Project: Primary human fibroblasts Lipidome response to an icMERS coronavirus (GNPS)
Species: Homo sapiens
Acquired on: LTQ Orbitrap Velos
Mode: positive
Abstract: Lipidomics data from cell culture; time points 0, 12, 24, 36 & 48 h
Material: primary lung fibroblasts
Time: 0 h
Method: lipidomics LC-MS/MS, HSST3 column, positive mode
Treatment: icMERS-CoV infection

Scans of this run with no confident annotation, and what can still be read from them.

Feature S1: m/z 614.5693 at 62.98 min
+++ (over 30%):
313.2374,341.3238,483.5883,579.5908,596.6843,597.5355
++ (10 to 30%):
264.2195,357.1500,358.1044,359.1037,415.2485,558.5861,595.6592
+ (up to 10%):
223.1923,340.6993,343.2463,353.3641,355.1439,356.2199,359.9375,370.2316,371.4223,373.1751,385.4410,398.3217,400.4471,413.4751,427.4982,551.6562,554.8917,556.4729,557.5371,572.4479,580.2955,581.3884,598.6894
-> Ion formula probably C37H76NO5+.

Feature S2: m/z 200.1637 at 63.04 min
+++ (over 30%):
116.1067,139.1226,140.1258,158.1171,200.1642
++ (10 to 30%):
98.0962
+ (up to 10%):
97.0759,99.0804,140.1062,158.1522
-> Likely formula C11H21NO2 ([M+H]+, ion C11H22NO2+).
Assigned peaks: m/z 200.1642 C11H22NO2+ (precursor); m/z 158.1171 C8H16NO2+ (loss of C3H6); m/z 140.1062 C8H14NO+ (loss of C3H8O); m/z 116.1067 C6H14NO+ (loss of C5H8O); m/z 98.0962 C6H12N+

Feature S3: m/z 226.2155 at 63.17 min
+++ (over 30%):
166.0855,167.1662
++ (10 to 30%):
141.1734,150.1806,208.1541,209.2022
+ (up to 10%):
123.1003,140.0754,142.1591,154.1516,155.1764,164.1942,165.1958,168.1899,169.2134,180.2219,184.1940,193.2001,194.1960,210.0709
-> Ion formula probably C14H28NO+. Some main peaks are unassigned, so the spectrum may be mixed.

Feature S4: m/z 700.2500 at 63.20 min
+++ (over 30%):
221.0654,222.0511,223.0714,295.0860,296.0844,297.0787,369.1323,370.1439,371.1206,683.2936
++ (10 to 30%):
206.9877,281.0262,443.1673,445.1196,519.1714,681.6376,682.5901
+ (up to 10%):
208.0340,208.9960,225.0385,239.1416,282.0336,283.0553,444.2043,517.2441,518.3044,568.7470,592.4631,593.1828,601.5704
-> Reads as siloxane background ion. A better scan would help confirm this.

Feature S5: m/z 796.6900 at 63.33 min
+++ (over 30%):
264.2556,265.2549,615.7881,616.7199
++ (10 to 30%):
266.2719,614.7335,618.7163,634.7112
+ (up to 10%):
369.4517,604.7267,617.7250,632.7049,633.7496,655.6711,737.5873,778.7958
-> Ion formula probably C48H92NO7+. The selected precursor is its M+2 isotope peak.

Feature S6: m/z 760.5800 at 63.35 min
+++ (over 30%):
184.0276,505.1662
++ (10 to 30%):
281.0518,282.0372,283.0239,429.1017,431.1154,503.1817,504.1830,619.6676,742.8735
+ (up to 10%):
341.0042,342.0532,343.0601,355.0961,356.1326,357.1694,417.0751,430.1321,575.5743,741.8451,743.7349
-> Tentatively the lipid PC 34:1 (C42H82NO8P, [M+H]+).

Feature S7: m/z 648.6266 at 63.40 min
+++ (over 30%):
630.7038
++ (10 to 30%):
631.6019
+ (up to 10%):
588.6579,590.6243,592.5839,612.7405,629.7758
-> Ion formula probably C42H82NO3+. Some main peaks are unassigned, so the spectrum may be mixed.

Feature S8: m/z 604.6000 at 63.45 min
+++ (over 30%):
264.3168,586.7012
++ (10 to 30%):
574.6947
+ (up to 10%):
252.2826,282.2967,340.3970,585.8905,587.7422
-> The ion is C40H78NO2+. A better scan would help confirm this. Some main peaks are unassigned, so the spectrum may be mixed.

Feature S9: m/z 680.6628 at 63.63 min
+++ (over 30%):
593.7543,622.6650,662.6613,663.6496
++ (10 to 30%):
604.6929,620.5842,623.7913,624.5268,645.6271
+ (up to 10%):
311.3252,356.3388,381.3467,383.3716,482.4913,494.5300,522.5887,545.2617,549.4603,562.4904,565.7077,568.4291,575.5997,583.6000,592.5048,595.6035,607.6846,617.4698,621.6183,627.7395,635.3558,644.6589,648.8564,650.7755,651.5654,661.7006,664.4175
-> Reads as inorganic or metal-containing ion.

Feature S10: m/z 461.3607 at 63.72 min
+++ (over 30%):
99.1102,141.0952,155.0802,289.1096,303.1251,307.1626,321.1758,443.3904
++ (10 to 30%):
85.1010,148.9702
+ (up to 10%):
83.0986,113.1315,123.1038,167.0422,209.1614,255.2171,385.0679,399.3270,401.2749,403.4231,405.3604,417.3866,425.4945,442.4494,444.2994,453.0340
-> The ion is C29H49O4+. A better scan would help confirm this. Some main peaks are unassigned, so the spectrum may be mixed.

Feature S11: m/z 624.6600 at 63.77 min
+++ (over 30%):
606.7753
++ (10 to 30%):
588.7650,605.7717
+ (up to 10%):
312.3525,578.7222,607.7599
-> Reads as inorganic or metal-containing ion.

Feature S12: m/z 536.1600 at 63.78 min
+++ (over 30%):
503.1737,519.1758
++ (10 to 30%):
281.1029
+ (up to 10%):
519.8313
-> Reads as siloxane background ion. A better scan would help confirm this.

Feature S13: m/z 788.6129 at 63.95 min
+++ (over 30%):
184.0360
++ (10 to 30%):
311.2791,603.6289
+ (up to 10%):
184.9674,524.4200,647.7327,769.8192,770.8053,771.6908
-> Likely formula C44H86NO8P ([M+H]+, ion C44H87NO8P+). A better scan would help confirm this.
Assigned peaks: m/z 184.0360 C4H11NO5P+

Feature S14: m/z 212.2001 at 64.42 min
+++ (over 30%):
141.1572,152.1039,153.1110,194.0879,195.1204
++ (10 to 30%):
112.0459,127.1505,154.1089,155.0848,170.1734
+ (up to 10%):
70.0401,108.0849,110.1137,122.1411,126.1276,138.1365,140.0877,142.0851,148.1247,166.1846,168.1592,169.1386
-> Ion formula probably C13H26NO+. Some main peaks are unassigned, so the spectrum may be mixed.

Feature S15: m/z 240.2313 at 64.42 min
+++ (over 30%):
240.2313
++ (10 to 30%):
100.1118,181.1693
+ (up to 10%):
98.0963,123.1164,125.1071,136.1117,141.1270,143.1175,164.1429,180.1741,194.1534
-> Ion formula probably C15H30NO+.
Assigned peaks: m/z 240.2313 C15H30NO+ (precursor); m/z 141.1270 C9H17O+ (loss of C6H13N); m/z 123.1164 C9H15+; m/z 100.1118 C6H14N+
